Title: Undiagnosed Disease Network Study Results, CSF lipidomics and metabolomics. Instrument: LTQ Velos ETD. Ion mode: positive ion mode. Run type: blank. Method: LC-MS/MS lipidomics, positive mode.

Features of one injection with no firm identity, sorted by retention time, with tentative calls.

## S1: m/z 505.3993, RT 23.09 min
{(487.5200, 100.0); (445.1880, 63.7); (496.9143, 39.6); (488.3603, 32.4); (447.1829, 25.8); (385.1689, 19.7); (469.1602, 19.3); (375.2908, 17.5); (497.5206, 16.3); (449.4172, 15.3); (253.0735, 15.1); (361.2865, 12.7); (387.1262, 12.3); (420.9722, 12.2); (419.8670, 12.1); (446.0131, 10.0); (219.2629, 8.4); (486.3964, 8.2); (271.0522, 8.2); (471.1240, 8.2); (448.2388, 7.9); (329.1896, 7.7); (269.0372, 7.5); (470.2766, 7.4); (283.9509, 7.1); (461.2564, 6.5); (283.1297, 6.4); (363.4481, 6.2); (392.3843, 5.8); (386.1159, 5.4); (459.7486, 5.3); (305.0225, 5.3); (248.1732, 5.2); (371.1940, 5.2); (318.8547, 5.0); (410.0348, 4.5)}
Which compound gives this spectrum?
Tentative composition C30H53N2O4+. This scan alone may not settle the call.

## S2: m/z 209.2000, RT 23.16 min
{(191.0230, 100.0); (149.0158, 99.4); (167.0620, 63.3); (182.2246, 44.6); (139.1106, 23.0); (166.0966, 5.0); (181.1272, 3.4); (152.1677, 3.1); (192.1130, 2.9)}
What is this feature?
Tentative composition C13H25N2+. This scan alone may not settle the call. Much of the strong signal is not assigned to this ion.

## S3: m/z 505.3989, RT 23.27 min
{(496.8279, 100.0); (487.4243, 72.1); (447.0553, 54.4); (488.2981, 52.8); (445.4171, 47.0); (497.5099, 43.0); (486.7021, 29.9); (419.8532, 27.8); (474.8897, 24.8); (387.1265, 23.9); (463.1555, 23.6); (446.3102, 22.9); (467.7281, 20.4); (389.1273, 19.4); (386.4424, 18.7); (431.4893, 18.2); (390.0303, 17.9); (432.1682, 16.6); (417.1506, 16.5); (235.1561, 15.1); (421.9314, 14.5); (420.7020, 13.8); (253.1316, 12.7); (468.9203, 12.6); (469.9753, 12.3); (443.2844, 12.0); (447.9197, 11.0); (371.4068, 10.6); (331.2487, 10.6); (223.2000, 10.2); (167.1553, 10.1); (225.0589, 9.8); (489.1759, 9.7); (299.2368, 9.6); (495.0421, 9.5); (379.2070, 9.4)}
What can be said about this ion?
Tentative composition C30H53N2O4+. This scan alone may not settle the call.

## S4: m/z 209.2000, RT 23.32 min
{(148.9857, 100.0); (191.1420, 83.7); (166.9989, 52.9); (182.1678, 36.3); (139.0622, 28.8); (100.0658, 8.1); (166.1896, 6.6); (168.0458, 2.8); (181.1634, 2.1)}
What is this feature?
Tentative composition C13H25N2+. This scan alone may not settle the call. Much of the strong signal is not assigned to this ion.

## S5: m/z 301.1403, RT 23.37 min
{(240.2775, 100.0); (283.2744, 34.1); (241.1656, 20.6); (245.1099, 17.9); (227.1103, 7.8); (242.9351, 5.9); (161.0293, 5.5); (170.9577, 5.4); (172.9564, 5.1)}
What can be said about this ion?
Tentative composition C16H22NaO4+. This scan alone may not settle the call.

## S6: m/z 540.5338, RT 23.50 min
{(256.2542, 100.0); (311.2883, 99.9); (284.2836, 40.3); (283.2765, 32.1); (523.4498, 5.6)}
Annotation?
The ion is C34H70NO3+. This scan alone may not settle the call.

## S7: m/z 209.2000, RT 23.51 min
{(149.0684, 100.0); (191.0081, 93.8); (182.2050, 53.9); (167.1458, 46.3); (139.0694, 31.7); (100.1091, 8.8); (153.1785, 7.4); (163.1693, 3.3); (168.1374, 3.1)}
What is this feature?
The ion is C13H25N2+. This scan alone may not settle the call. Much of the strong signal is not assigned to this ion.

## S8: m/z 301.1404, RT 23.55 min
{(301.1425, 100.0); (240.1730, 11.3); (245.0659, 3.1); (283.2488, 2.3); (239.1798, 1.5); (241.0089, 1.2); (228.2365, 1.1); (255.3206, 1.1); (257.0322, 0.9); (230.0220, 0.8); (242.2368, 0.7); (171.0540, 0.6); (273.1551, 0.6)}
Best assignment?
Tentative composition C16H22NaO4+. This scan alone may not settle the call.

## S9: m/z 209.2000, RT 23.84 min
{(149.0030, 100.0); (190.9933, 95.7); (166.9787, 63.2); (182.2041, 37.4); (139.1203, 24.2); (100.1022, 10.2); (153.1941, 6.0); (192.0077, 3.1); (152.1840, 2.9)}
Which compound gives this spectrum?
Tentative composition C13H25N2+. This scan alone may not settle the call. Much of the strong signal is not assigned to this ion.

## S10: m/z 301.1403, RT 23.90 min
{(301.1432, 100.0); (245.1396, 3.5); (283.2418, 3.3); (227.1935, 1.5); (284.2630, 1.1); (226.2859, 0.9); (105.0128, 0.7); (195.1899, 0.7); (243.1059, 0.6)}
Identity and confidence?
Tentative composition C16H22NaO4+. This scan alone may not settle the call.

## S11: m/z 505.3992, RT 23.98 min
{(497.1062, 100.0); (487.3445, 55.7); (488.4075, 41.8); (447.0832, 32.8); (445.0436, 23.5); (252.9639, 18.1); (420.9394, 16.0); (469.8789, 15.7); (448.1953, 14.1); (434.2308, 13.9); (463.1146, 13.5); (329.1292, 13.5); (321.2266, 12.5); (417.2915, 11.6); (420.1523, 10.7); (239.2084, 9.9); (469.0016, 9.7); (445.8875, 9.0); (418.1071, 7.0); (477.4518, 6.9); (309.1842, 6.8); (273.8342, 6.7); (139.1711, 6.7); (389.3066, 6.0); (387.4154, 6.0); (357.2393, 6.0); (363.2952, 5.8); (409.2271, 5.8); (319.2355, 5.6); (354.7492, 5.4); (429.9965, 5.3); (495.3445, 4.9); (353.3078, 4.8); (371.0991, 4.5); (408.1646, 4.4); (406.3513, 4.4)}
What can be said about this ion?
Tentative composition C30H53N2O4+. This scan alone may not settle the call. Much of the strong signal is not assigned to this ion.

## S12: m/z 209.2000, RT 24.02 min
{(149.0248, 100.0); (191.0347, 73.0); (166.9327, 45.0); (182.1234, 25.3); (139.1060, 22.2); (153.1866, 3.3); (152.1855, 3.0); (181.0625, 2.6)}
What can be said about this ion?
Tentative composition C13H25N2+. This scan alone may not settle the call. Much of the strong signal is not assigned to this ion.

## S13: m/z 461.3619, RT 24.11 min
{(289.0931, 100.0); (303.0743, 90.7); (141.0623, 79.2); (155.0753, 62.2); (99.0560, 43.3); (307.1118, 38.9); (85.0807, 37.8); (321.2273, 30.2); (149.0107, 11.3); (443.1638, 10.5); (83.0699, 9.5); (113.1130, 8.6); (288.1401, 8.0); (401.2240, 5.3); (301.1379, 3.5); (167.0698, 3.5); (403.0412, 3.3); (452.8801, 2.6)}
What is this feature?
Tentative composition C29H49O4+. This scan alone may not settle the call. Much of the strong signal is not assigned to this ion.

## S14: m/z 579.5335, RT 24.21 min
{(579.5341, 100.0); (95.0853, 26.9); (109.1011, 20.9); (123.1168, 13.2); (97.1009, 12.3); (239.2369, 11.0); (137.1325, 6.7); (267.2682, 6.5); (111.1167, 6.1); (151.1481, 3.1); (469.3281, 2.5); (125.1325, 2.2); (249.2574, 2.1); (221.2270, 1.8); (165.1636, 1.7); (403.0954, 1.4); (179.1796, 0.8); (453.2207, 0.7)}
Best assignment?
Tentative composition C37H71O4+.
Peak formulas, by exact mass: 579.5341: precursor | 267.2682: C18H35O+ | 249.2574: C18H33+ | 239.2369: C16H31O+ | 221.2270: C16H29+ | 165.1636: C12H21+ | 151.1481: C11H19+ | 137.1325: C10H17+ | 125.1325: C9H17+ | 123.1168: C9H15+ | 111.1167: C8H15+ | 109.1011: C8H13+ | 97.1009: C7H13+ | 95.0853: C7H11+

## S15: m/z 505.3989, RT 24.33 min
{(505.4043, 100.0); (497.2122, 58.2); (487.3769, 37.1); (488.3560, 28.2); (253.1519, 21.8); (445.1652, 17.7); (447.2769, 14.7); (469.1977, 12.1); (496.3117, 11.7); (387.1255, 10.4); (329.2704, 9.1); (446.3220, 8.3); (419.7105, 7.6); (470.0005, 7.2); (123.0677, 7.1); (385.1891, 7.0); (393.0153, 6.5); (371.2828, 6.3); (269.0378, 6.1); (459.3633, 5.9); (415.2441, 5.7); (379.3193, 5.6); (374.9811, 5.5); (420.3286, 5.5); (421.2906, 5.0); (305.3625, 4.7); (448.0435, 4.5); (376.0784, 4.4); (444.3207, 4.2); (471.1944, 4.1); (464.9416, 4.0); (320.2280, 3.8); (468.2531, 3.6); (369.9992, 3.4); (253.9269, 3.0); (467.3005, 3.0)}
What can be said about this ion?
Tentative composition C30H53N2O4+. This scan alone may not settle the call.

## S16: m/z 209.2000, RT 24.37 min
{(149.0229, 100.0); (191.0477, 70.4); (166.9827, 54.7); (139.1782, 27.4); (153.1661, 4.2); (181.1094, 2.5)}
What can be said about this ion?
Tentative composition C13H25N2+. This scan alone may not settle the call. Much of the strong signal is not assigned to this ion.
